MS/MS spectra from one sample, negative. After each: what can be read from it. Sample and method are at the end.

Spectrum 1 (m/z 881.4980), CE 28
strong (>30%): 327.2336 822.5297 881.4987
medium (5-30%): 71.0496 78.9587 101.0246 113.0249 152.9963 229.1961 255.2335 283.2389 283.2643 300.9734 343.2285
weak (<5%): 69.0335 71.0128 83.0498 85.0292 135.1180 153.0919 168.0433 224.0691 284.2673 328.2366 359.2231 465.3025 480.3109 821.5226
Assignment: Small ions: 135.1180 C10H15-, 113.0249 C5H5O3-, 101.0246 C4H5O3-, 85.0292 C4H5O2-. No formula scored well. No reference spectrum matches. It comes off at 7.1 min.

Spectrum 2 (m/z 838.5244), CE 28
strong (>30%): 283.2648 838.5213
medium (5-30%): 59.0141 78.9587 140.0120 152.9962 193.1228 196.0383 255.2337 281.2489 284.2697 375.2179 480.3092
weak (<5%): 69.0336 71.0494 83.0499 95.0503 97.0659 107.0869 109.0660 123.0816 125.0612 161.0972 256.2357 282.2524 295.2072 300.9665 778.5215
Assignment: Best ion formula, uncertain: C43H78NNaO11P-. Another ion of the same compound would help confirm this. (p = 0.58). It comes off at 7.1 min.
Assigned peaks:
m/z 838.5213 precursor
m/z 375.2179 C22H31O5-
m/z 283.2648 C18H35O2-
m/z 281.2489 C18H33O2-
m/z 255.2337 C16H31O2-
m/z 193.1228 C12H17O2-
m/z 123.0816 C8H11O-
m/z 109.0660 C7H9O-
m/z 97.0659 C6H9O-
m/z 95.0503 C6H7O-
m/z 83.0499 C5H7O-
m/z 78.9587 O3P-
m/z 59.0141 C2H3O2-

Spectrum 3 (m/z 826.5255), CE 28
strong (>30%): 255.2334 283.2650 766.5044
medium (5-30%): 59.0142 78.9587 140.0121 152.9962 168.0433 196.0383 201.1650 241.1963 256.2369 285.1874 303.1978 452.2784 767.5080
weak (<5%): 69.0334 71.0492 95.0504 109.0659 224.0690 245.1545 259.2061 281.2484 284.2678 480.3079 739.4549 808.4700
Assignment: Best ion formula, uncertain: C44H77NO11P-. It comes off at 7.1 min.
Assigned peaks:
m/z 766.5044 C42H73NO9P- loss of C2H4O2
m/z 739.4549 C40H68O10P- loss of C4H9NO
m/z 452.2784 C21H43NO7P-
m/z 303.1978 C19H27O3-
m/z 285.1874 C19H25O2-
m/z 283.2650 C18H35O2-
m/z 255.2334 C16H31O2-
m/z 241.1963 C18H25-
m/z 201.1650 C15H21-
m/z 196.0383 C5H11NO5P-
m/z 168.0433 C4H11NO4P-
m/z 152.9962 C3H6O5P-
m/z 140.0121 C2H7NO4P-
m/z 78.9587 O3P-
m/z 59.0142 C2H3O2-

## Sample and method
Species: Mus musculus
Acquired on: Thermo Q Exactive HF hybrid Orbitrap
This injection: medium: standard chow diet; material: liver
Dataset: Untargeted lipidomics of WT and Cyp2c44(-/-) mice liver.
